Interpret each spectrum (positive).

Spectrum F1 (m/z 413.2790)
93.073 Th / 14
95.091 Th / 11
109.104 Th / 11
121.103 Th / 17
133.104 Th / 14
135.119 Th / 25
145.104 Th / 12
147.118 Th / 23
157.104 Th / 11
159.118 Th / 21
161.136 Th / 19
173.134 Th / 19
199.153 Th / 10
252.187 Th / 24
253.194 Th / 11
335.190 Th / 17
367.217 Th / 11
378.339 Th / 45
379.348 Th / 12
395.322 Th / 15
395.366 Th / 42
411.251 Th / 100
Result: By mass alone: 159.118 C12H15+, 121.103 C9H13+. Formula: undetermined. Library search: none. tR 5.9 min.

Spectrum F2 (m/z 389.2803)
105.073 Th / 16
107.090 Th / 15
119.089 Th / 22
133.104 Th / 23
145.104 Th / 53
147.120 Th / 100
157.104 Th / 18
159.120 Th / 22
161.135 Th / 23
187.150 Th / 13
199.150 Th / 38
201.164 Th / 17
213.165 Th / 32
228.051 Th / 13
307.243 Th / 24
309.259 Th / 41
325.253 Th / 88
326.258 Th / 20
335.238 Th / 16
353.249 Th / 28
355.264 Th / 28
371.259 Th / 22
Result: Formula: undetermined. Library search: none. tR 5.9 min.

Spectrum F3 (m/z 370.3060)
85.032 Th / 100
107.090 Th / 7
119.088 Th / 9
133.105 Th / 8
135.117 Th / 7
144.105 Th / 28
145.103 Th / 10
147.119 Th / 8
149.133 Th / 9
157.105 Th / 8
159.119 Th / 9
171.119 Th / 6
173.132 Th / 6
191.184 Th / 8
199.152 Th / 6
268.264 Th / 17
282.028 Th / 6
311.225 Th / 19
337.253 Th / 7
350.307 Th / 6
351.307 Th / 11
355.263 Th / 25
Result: By mass alone: 149.133 C11H17+, 145.103 C11H13+. Formula: undetermined. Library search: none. tR 6.0 min.

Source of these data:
Organism: Mus musculus
Mass spectrometer: impact
Sample metadata: material: feces; health: healthy; time: day 64 post-infection; treatment: uninfected control; extract: 50% methanol; latitude and longitude as deposited: 32.84 N, 117.26 W; method: LC-MS C18 positive ESI, maXis Impact; infection phase: post
MassIVE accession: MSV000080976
